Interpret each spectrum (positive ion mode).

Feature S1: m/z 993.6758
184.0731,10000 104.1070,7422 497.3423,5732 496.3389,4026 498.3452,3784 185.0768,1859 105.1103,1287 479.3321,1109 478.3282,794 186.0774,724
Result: Ion formula probably C48H101N2O14P2+. What was isolated is the M+2 isotope of that ion. Confidence 0.56. Eluted at 17.6 min.

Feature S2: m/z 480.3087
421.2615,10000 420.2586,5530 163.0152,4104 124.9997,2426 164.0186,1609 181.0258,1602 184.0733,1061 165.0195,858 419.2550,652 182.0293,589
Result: Ion formula probably C23H47NO7P+. A better scan would help confirm this. Eluted at 18.0 min.

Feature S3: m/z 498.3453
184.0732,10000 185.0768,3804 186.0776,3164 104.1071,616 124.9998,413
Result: Ion formula probably C24H51NO7P+. What was isolated is the M+2 isotope of that ion. Confidence 0.80. Eluted at 16.5 min.

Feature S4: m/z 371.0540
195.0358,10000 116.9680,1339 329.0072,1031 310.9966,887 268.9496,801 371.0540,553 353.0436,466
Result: Reads as metal adduct ion. Confidence 0.78. Eluted at 16.1 min.

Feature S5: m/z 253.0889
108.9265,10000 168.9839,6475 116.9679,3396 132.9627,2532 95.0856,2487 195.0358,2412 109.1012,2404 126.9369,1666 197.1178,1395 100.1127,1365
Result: Low-mass fragments fit 109.1012 C8H13+, 95.0856 C7H11+. Formula: undetermined. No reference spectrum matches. Eluted at 15.9 min.

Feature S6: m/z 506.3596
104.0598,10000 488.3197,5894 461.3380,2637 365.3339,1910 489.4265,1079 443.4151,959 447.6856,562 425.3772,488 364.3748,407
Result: Ion formula probably C26H53NO6P+. Eluted at 17.4 min.

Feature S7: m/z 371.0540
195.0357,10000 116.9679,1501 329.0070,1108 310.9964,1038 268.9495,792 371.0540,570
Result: Reads as metal adduct ion. Confidence 0.78. Eluted at 17.2 min.

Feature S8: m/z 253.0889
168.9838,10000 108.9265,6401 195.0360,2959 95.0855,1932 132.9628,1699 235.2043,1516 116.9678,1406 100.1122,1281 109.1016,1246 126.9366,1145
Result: Low-mass fragments fit 109.1016 C8H13+, 95.0855 C7H11+. Formula: undetermined. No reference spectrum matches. Eluted at 16.9 min.

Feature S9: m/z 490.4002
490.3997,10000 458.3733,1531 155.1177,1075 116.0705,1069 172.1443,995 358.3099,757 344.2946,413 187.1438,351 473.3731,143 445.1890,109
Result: Ion formula probably C29H52N3O3+. Confidence 0.62. Eluted at 16.9 min.
Peak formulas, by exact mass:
  116.0705 C5H10NO2+
  155.1177 C8H15N2O+
  172.1443 C8H18N3O+
  187.1438 C9H19N2O2+
  344.2946 C23H38NO+
  358.3099 C24H40NO+
  458.3733 C28H48N3O2+
  473.3731 C29H49N2O3+
  490.3997 C29H52N3O3+ (precursor)

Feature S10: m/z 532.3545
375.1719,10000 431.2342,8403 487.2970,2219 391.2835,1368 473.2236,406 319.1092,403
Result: Losses from the precursor: C2H7N to 487.2970. Candidate ion formulas, none certain: C31H51NO4P+, score 0.83. The first would be C31H50NO4P as [M+H]+. If C31H51NO4P+: fragments: 487.2970 C29H44O4P+, 431.2342 C25H36O4P+, 375.1719 C21H28O4P+, 319.1092 C17H20O4P+. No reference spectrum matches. Eluted at 17.5 min.

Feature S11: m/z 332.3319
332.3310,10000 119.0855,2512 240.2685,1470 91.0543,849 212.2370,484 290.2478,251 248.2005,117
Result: Ion formula probably C23H42N+. Confidence 0.79. Eluted at 16.8 min.
Ranked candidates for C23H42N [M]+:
  dodecyl-[(4-ethylphenyl)methyl]-dimethylazanium, CCCCCCCCCCCC[N+](C)(C)Cc1ccc(CC)cc1, p=0.27
  Benzyl-dimethyl-tetradecylammonium, CCCCCCCCCCCCCC[N+](C)(C)Cc1ccccc1, p=0.08
  dodecyl-dimethyl-(1-phenylpropan-2-yl)azanium, CCCCCCCCCCCC[N+](C)(C)C(C)Cc1ccccc1, p=0.06
  other, p=0.59
Peak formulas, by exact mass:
  91.0543 C7H7+
  119.0855 C9H11+
  212.2370 C14H30N+
  240.2685 C16H34N+
  332.3310 C23H42N+ (precursor)

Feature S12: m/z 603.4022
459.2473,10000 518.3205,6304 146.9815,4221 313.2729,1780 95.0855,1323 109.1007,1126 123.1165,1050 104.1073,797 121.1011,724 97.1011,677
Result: Low-mass fragments fit 123.1165 C9H15+, 121.1011 C9H13+, 109.1007 C8H13+, 104.1073 C5H14NO+, 97.1011 C7H13+, 95.0855 C7H11+. Formula: undetermined. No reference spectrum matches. Eluted at 17.1 min.

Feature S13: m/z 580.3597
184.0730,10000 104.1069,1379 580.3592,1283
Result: Ion formula probably C28H55NO9P+. Confidence 0.90. Eluted at 17.8 min.
Peak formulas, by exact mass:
  104.1069 C5H14NO+
  184.0730 C5H15NO4P+
  580.3592 C28H55NO9P+ (precursor)

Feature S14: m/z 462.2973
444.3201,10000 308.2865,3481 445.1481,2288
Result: Ion formula C23H45NO6P+; adduct and structure open. A better scan would help confirm this. Some main peaks are unassigned, so the spectrum may be mixed. Eluted at 17.9 min.

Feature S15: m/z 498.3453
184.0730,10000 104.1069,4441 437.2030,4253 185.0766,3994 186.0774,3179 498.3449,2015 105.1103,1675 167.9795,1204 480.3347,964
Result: Ion formula probably C24H51NO7P+. What was isolated is the M+2 isotope of that ion. Confidence 0.82. Eluted at 18.5 min.

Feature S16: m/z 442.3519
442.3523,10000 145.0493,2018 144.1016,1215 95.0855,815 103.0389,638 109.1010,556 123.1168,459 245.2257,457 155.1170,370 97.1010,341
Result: Ion formula probably C25H48NO5+. Confidence 0.59. Eluted at 15.5 min.
Peak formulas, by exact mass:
  95.0855 C7H11+
  97.1010 C7H13+
  103.0389 C4H7O3+
  109.1010 C8H13+
  123.1168 C9H15+
  144.1016 C7H14NO2+
  145.0493 C6H9O4+
  442.3523 C25H48NO5+ (precursor)

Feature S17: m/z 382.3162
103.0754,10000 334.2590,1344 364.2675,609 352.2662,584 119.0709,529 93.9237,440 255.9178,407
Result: Low-mass fragments fit 119.0709 C5H11O3+, 103.0754 C5H11O2+. Formula: undetermined. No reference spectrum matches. Eluted at 18.4 min.

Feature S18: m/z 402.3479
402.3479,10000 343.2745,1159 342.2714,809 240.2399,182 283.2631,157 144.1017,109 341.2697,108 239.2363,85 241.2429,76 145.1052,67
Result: Losses from the precursor: C3H9N to 343.2745. Low-mass fragments fit 144.1017 C7H14NO2+. Formula: undetermined. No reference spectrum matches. Eluted at 18.2 min.

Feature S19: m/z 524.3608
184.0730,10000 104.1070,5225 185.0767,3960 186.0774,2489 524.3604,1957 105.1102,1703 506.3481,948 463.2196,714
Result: Ion formula probably C26H53NO7P+. What was isolated is the M+2 isotope of that ion. Confidence 0.87. Eluted at 18.8 min.

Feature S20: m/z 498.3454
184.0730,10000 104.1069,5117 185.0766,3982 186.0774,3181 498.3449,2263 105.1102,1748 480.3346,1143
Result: Ion formula probably C24H51NO7P+. What was isolated is the M+2 isotope of that ion. Confidence 0.83. Eluted at 17.4 min.

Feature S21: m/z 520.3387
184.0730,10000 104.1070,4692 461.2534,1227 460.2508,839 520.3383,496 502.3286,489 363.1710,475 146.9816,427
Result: Probably LPC 18:2, C26H50NO7P, as [M+H]+. Confidence 0.80. Eluted at 17.4 min.
Peak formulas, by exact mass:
  104.1070 C5H14NO+
  184.0730 C5H15NO4P+
  502.3286 C26H49NO6P+
  520.3383 C26H51NO7P+ (precursor)

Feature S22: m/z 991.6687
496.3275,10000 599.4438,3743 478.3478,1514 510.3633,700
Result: Ion formula C48H101N2O14P2+; adduct and structure open. A better scan would help confirm this. Confidence 0.97. Eluted at 17.8 min.
Peak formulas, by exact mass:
  478.3478 C35H44N+

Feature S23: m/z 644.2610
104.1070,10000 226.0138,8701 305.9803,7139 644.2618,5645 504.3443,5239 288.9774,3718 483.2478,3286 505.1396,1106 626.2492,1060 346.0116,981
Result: Low-mass fragments fit 104.1070 C5H14NO+. Often a marker: 104.1070 (choline); isomers are possible. Formula: undetermined. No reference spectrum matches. Eluted at 18.7 min.

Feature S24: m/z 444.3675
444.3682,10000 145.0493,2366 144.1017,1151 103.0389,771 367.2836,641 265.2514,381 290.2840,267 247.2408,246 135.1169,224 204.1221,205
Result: Tentatively the lipid CAR 18:0;O (C25H49NO5, [M+H]+). Confidence 0.68. Eluted at 18.3 min.
Peak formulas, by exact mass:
  103.0389 C4H7O3+
  135.1169 C10H15+
  144.1017 C7H14NO2+
  145.0493 C6H9O4+
  204.1221 C9H18NO4+
  265.2514 C18H33O+
  367.2836 C22H39O4+
  444.3682 C25H50NO5+ (precursor)

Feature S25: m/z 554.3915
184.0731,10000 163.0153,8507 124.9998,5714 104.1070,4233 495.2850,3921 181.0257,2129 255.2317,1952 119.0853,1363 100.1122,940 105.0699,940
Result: Low-mass fragments fit 119.0853 C9H11+, 105.0699 C8H9+, 104.1070 C5H14NO+, 100.1122 C6H14N+. Often a marker: 104.1070 (choline); isomers are possible. Formula: undetermined. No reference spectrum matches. Eluted at 18.7 min.

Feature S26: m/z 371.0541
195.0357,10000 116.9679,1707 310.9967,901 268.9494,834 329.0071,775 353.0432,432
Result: Reads as metal adduct ion. Confidence 0.78. Eluted at 18.3 min.

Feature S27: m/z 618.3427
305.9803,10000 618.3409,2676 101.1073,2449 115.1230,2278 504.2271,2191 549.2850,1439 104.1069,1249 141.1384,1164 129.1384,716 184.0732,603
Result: Low-mass fragments fit 141.1384 C8H17N2+, 129.1384 C7H17N2+, 115.1230 C6H15N2+, 104.1069 C5H14NO+, 101.1073 C5H13N2+. Formula: undetermined. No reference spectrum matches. Eluted at 16.4 min.

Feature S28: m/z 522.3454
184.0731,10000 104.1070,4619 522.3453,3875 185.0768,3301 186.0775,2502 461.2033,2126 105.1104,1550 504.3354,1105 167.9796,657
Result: Losses from the precursor: H2O to 504.3354. Low-mass fragments fit 104.1070 C5H14NO+. Often a marker: 104.1070 (choline); isomers are possible. Formula: undetermined. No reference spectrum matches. Eluted at 15.7 min.

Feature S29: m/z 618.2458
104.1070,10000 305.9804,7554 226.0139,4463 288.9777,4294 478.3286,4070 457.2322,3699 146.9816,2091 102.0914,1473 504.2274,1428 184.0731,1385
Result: Low-mass fragments fit 104.1070 C5H14NO+, 102.0914 C5H12NO+. Often a marker: 104.1070 (choline); isomers are possible. Formula: undetermined. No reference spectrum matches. Eluted at 17.5 min.

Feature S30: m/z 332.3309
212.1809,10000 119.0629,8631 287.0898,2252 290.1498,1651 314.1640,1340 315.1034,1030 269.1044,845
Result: Ion formula C23H42N+; adduct and structure open. A better scan would help confirm this. Some main peaks are unassigned, so the spectrum may be mixed. Eluted at 15.7 min.

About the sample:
Species: Mus musculus
Instrument: LTQ Orbitrap Velos Pro
This injection: material: lung; time: 7 days; method: lipidomics LC-MS/MS positive mode, LTQ Orbitrap Velos Pro
Project: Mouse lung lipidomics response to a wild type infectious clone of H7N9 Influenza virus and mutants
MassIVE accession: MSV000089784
